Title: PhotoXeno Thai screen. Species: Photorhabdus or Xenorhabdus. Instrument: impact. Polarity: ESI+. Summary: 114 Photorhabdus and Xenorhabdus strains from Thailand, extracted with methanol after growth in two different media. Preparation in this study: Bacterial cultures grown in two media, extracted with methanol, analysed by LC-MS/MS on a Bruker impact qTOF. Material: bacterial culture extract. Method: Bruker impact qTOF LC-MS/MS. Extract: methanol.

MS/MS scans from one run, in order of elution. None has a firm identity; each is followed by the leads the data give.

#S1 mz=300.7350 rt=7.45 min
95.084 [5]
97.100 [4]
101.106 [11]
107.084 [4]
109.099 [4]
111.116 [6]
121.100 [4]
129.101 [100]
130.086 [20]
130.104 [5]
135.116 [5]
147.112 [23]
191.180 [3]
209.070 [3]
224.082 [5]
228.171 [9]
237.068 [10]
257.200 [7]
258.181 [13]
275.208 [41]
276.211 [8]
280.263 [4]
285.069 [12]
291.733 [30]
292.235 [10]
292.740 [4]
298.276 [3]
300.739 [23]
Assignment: No annotation.

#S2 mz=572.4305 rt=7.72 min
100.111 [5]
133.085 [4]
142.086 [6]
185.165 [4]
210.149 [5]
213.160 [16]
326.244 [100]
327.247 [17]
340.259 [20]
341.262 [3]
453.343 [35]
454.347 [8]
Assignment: Best ion formula, uncertain: C29H56N5O6+. The selected precursor is its M+2 isotope peak. (p = 0.64)

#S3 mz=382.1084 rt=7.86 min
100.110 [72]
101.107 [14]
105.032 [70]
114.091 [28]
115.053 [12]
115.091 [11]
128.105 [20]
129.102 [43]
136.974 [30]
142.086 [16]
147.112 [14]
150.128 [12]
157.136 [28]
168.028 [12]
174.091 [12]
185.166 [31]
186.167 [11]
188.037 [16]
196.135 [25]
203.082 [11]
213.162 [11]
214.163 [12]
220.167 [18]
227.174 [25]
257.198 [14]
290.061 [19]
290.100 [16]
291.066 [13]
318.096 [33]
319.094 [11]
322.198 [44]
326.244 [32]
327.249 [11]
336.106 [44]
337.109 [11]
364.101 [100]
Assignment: Neutral losses: H2O to 364.101, CH2O2 to 336.106, CH2O2 + H2O to 318.096. Low-mass fragments fit 150.128 C10H16N+, 101.107 C5H13N2+, 100.110 C6H14N+.

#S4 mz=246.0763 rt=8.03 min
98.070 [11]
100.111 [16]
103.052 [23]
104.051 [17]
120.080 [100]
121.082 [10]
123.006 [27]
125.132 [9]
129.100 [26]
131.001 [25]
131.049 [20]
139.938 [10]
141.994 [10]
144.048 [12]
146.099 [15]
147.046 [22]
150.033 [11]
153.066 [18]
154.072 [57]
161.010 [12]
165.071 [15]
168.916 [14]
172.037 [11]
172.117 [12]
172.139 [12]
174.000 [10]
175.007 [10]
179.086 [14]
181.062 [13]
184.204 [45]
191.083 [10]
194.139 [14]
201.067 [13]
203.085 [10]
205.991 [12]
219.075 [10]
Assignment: Low-mass fragments fit 100.111 C6H14N+.

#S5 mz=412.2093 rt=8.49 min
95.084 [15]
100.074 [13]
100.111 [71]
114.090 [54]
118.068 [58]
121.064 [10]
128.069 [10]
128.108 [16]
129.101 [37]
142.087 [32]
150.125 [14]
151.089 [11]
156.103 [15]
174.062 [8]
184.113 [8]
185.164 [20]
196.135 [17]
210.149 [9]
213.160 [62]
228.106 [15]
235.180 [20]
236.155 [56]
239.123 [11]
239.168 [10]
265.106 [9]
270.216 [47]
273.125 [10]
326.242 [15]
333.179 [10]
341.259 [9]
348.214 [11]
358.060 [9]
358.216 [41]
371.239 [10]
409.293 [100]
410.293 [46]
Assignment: Low-mass fragments fit 142.087 C7H12NO2+, 100.111 C6H14N+.

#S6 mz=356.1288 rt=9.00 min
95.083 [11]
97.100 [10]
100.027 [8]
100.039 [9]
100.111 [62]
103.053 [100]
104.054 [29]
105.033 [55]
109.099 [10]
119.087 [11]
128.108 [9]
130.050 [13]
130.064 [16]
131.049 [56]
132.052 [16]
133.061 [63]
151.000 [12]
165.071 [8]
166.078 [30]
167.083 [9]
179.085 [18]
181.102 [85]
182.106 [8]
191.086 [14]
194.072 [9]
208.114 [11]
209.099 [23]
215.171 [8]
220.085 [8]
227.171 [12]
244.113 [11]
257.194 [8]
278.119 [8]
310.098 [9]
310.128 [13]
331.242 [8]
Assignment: Low-mass fragments fit 128.108 C7H14NO+, 100.111 C6H14N+, 97.100 C7H13+.

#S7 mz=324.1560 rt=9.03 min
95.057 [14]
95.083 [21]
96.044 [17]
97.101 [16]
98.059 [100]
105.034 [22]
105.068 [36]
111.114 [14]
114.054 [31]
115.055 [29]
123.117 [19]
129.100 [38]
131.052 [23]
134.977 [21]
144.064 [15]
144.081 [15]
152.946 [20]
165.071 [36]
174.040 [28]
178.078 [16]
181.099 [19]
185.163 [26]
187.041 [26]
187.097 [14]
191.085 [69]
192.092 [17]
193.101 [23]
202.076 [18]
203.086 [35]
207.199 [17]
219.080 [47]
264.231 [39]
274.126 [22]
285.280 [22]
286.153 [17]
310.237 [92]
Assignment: Low-mass fragments fit 123.117 C9H15+, 97.101 C7H13+.

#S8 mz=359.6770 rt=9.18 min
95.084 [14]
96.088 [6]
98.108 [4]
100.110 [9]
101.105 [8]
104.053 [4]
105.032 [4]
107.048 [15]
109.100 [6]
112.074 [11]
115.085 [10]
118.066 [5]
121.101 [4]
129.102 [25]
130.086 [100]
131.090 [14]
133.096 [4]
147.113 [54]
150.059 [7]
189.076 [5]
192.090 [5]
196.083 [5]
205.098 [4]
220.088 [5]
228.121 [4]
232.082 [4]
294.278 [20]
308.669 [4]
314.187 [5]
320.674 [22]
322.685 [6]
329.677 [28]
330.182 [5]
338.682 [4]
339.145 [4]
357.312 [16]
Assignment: Low-mass fragments fit 115.085 C5H11N2O+, 101.105 C5H13N2+, 100.110 C6H14N+.

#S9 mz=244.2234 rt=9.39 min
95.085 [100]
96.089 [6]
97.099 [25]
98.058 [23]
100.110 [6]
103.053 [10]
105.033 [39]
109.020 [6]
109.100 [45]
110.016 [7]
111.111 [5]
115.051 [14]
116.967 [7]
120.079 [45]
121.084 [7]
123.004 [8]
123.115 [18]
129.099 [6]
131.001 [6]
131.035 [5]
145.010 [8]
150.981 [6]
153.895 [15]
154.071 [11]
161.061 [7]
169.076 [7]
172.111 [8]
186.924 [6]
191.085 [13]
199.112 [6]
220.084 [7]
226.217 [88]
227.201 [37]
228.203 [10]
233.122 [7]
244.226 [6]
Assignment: Best ion formula, uncertain: C14H30NO2+. (p = 0.60).
Peak assignments: 95.085: C7H11+; 97.099: C7H13+; 98.058: C5H8NO+; 100.110: C6H14N+; 109.100: C8H13+; 123.115: C9H15+; 226.217: C14H28NO+ (H2O lost); 227.201: C14H27O2+ (NH3 lost); 244.226: C14H30NO2+ precursor

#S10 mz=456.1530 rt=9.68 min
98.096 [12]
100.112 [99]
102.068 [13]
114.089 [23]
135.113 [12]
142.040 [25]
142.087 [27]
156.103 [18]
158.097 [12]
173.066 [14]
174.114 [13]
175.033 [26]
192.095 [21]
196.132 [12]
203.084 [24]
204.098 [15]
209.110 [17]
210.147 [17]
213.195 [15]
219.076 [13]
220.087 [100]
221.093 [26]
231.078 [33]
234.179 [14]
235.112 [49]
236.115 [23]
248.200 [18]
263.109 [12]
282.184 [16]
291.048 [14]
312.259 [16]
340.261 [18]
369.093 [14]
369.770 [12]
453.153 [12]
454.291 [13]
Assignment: Low-mass fragments fit 156.103 C8H14NO2+, 142.087 C7H12NO2+, 100.112 C6H14N+, 98.096 C6H12N+.

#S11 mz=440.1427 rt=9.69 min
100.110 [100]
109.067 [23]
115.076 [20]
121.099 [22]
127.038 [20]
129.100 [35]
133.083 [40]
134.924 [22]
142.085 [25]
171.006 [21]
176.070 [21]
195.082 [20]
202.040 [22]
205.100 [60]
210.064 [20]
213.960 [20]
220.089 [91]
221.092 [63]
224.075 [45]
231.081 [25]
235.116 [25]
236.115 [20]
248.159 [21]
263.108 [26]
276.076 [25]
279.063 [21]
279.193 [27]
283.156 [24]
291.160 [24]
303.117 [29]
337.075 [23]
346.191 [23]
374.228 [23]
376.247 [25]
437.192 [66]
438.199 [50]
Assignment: Low-mass fragments fit 115.076 C6H11O2+, 100.110 C6H14N+.

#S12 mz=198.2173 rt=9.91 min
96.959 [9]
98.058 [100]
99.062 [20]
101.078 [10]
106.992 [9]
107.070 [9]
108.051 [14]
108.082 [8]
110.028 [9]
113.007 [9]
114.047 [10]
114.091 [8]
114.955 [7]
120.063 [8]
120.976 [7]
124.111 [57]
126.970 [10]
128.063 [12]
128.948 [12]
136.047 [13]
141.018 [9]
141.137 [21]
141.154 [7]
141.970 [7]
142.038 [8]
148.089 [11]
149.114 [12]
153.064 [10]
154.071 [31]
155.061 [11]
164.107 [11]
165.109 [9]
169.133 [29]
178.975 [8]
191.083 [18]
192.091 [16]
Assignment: No confident match or formula.

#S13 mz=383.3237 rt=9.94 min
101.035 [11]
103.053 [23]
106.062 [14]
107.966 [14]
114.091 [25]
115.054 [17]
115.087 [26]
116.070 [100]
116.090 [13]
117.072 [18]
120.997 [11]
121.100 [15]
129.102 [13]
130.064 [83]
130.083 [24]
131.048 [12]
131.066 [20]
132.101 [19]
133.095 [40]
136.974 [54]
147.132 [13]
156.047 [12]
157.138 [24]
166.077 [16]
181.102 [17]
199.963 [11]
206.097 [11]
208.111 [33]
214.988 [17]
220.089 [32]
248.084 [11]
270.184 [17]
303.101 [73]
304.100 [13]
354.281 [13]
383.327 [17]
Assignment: Ion formula C22H43N2O3+; adduct and structure open. A better scan would help confirm this.

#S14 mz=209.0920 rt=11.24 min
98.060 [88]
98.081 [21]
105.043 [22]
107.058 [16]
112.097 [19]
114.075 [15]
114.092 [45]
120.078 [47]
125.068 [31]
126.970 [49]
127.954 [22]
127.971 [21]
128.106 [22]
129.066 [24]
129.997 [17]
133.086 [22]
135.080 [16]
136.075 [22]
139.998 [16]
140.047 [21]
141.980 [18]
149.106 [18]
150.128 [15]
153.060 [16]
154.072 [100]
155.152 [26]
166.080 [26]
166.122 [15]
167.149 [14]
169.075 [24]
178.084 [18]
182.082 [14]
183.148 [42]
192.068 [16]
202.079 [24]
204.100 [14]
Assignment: Neutral losses: HCN to 182.082.

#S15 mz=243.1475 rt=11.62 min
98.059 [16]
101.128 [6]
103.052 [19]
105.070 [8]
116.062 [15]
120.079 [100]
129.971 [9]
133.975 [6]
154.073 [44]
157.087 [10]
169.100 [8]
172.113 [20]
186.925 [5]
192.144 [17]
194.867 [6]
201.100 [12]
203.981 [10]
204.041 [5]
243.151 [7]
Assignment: Best ion formula, uncertain: C15H19N2O+. (p = 0.81).
Peak assignments: 98.059: C5H8NO+; 105.070: C8H9+; 120.079: C8H10N+; 169.100: C13H13+ (C2H6N2O lost); 172.113: C12H14N+ (C3H5NO lost); 201.100: C12H13N2O+ (C3H6 lost)
